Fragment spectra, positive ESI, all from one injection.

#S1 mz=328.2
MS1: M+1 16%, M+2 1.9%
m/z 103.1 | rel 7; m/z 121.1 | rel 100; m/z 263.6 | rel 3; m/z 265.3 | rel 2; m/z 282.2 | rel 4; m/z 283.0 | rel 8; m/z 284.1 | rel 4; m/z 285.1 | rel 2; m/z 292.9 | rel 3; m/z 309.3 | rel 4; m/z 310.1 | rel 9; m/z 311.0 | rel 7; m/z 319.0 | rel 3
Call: Tentative composition C13H30NO8+. The call may need more than this one scan. Retention 868 s. Collision energy 35.

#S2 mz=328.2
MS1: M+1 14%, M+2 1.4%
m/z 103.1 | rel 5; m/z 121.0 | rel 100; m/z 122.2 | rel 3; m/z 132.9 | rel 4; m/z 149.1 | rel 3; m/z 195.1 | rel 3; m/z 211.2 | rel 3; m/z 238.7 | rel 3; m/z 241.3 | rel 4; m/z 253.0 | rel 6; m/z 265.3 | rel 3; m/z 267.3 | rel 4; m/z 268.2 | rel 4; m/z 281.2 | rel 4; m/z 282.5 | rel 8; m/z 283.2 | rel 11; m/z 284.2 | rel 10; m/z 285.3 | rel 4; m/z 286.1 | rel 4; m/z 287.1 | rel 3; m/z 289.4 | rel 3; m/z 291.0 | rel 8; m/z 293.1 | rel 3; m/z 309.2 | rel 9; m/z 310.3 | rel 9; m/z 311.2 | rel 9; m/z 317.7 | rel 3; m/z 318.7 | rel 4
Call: Tentative composition C13H30NO8+. The call may need more than this one scan. Retention 872 s. Collision energy 35.

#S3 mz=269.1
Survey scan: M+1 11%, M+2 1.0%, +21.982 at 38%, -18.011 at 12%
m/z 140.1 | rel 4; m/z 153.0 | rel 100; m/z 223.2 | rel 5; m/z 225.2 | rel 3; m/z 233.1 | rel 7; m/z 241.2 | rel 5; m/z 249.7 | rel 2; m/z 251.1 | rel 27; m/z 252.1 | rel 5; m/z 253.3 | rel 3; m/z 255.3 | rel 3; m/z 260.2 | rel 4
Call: Tentative composition C10H13N4O5+. The call may need more than this one scan. Retention 874 s. Collision energy 35.

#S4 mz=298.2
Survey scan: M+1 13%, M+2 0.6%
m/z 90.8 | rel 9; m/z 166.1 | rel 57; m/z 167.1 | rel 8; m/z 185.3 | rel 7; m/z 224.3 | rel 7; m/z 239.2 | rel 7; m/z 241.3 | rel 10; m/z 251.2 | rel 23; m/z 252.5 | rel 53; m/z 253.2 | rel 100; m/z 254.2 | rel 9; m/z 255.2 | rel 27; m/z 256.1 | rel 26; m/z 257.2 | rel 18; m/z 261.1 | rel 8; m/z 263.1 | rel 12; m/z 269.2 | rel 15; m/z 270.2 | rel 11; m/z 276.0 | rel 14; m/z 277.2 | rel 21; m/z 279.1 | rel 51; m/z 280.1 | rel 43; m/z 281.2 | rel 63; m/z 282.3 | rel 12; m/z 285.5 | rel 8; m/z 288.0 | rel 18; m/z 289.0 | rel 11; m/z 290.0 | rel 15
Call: Tentative composition C12H28NO7+. The call may need more than this one scan. Retention 876 s. Collision energy 35.

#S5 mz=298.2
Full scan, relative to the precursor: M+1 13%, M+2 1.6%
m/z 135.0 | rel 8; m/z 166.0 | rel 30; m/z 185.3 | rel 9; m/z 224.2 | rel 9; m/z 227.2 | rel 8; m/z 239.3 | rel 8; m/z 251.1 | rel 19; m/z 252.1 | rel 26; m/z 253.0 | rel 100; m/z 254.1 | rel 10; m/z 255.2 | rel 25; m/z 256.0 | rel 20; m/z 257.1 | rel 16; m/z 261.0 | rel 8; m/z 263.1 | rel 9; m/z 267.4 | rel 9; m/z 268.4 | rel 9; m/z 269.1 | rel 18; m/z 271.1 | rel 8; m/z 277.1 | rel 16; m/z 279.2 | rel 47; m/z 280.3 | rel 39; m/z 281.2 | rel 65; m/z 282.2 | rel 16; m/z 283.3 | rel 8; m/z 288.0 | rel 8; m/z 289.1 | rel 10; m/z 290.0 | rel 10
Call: Tentative composition C12H28NO7+. The call may need more than this one scan. Retention 878 s. Collision energy 35.

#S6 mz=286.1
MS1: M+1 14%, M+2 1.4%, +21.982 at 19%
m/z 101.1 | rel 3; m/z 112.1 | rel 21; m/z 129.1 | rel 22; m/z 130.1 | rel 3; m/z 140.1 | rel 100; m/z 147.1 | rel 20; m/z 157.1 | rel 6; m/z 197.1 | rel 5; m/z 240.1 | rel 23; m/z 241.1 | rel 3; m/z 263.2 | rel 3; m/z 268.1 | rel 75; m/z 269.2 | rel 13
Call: Tentative composition C12H20N3O5+. The call may need more than this one scan. Retention 881 s. Collision energy 35.

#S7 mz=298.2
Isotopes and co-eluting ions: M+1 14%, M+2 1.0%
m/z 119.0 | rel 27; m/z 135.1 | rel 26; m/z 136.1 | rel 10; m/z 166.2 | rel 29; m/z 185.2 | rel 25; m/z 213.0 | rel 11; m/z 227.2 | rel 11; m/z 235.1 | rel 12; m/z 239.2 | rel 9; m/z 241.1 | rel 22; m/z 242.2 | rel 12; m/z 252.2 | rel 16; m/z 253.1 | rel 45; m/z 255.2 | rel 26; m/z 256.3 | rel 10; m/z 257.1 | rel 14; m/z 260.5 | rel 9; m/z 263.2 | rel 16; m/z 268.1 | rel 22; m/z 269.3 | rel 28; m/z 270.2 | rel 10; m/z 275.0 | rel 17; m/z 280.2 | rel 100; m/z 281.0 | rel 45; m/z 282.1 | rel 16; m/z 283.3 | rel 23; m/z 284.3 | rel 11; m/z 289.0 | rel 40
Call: Tentative composition C12H28NO7+. The call may need more than this one scan. Retention 882 s. Collision energy 35.

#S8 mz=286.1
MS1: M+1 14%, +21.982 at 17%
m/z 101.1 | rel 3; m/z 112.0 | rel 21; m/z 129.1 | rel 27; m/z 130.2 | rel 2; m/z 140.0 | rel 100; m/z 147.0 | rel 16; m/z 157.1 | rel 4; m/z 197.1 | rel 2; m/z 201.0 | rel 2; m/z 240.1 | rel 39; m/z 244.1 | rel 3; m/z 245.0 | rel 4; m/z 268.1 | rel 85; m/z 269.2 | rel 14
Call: Tentative composition C12H20N3O5+. The call may need more than this one scan. Retention 883 s. Collision energy 35.

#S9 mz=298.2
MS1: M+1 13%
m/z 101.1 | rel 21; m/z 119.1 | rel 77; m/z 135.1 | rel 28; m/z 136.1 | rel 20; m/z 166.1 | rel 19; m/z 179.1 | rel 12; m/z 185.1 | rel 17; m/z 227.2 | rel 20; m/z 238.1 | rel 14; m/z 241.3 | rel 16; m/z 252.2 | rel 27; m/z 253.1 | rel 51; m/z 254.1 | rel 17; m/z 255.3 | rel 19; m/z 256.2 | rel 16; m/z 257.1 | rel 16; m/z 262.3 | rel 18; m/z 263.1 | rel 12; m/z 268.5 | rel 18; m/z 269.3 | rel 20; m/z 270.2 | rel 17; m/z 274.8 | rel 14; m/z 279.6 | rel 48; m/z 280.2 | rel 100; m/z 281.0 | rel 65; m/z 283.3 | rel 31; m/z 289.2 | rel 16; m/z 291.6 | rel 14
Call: Tentative composition C12H28NO7+. The call may need more than this one scan. Retention 884 s. Collision energy 35.

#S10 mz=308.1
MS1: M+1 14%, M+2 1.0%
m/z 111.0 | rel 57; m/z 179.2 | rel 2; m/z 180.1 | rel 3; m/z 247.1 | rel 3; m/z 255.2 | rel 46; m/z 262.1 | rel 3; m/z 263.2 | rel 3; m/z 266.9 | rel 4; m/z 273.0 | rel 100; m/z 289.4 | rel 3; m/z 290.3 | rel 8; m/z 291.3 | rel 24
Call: Tentative composition C12H22NO8+. The call may need more than this one scan. Retention 885 s. Collision energy 35.

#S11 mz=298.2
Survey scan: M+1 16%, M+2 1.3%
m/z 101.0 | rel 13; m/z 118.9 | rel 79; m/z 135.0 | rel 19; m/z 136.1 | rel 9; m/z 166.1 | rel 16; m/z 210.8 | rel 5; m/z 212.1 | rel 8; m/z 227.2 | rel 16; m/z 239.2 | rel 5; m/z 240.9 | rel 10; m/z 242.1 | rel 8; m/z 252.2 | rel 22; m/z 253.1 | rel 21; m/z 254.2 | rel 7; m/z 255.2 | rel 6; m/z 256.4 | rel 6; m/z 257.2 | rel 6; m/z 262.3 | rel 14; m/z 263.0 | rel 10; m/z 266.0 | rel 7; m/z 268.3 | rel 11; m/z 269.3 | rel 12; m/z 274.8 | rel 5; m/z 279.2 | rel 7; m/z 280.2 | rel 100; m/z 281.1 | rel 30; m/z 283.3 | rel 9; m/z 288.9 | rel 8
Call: Tentative composition C12H28NO7+. The call may need more than this one scan. Retention 885 s. Collision energy 35.

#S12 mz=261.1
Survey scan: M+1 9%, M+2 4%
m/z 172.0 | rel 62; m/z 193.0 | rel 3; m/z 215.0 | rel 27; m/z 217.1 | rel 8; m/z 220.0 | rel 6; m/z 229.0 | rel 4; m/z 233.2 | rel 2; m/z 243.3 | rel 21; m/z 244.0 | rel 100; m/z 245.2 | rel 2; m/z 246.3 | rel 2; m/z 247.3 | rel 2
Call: Tentative composition C10H17N2O4S+. The call may need more than this one scan. Retention 886 s. Collision energy 35.

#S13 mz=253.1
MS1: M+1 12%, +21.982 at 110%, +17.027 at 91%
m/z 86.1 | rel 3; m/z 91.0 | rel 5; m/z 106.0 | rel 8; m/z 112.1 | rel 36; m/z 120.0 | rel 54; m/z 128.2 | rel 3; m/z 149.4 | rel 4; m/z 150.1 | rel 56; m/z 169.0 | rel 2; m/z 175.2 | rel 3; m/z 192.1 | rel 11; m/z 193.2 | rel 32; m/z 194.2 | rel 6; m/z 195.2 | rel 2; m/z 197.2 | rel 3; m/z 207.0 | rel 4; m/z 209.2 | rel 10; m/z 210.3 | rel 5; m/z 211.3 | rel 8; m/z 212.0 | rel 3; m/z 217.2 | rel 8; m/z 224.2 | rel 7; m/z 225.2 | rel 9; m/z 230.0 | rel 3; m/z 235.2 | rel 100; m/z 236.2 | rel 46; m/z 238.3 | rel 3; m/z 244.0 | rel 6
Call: Tentative composition C11H17N4O3+. The call may need more than this one scan. Retention 886 s. Collision energy 35.

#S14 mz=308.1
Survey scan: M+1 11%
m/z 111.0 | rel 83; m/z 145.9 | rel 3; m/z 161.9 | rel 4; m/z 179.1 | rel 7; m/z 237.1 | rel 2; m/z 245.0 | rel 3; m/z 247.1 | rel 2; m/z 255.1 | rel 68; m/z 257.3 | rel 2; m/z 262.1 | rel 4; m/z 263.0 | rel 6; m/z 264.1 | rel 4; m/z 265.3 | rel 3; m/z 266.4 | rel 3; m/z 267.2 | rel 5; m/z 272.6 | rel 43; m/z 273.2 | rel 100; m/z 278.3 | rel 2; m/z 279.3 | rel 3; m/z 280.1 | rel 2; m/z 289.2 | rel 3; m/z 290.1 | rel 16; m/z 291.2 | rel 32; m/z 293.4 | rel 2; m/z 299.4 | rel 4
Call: Tentative composition C12H22NO8+. The call may need more than this one scan. Retention 887 s. Collision energy 35.

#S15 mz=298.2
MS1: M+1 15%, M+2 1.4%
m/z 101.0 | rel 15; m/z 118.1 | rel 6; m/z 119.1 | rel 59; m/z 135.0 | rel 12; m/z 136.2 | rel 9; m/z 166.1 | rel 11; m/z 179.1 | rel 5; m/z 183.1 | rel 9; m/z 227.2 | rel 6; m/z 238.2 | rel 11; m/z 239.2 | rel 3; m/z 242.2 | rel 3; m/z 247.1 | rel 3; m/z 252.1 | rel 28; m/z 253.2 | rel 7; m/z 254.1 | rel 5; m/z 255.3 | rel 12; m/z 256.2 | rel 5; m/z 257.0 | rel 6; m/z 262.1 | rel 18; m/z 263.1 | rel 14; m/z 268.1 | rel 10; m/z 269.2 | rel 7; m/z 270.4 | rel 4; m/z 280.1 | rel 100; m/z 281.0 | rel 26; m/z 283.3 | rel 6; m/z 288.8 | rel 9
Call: Tentative composition C12H28NO7+. The call may need more than this one scan. Retention 888 s. Collision energy 35.

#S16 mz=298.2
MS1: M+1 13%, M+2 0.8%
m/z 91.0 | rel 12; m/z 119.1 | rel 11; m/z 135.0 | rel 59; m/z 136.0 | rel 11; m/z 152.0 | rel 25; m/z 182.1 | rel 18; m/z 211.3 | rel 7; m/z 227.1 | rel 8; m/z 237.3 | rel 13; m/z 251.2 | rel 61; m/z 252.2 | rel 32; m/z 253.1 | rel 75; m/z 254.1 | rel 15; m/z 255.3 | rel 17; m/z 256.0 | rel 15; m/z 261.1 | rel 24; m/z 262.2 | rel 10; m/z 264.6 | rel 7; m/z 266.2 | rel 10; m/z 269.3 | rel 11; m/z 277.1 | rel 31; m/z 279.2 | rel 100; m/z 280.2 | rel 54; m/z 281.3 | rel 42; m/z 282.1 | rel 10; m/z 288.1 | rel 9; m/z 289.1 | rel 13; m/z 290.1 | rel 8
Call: Tentative composition C12H28NO7+. The call may need more than this one scan. Retention 896 s. Collision energy 35.

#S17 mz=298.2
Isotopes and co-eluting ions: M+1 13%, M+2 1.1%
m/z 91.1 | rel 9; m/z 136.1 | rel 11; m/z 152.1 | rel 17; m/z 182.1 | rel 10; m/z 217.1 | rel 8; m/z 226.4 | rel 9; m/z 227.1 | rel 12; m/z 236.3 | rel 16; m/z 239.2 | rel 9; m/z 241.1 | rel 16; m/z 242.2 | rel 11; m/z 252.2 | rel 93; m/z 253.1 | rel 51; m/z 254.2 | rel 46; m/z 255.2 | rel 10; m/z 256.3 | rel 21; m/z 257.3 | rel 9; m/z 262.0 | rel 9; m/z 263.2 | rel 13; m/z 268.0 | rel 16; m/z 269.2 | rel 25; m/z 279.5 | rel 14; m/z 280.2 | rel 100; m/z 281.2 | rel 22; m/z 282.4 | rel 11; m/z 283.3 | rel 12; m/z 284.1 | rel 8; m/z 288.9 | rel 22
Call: Tentative composition C12H28NO7+. The call may need more than this one scan. Retention 898 s. Collision energy 35.

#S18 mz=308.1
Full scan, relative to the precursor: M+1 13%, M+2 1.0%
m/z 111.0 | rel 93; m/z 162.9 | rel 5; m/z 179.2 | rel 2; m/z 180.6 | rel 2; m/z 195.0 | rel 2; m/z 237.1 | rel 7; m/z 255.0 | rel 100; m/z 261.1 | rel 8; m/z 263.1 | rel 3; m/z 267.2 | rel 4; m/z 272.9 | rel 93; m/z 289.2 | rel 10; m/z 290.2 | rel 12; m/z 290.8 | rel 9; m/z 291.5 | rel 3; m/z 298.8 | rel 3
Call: Tentative composition C12H22NO8+. The call may need more than this one scan. Retention 902 s. Collision energy 35.

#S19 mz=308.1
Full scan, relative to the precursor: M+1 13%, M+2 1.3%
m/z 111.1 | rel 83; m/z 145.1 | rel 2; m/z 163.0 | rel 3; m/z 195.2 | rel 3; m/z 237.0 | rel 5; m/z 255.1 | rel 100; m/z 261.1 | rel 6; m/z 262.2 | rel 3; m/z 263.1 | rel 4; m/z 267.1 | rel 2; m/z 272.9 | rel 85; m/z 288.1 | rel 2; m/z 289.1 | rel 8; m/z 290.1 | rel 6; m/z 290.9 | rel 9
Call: Tentative composition C12H22NO8+. The call may need more than this one scan. Retention 906 s. Collision energy 35.

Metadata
Listed for the study as a whole: Medicago truncatula, blank sample
Instrument: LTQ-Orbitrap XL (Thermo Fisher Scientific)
Run details: organism: Medicago truncatula; treatment: Unlabeled; cultivar: Jemalong A17; tissue: shoot
Project: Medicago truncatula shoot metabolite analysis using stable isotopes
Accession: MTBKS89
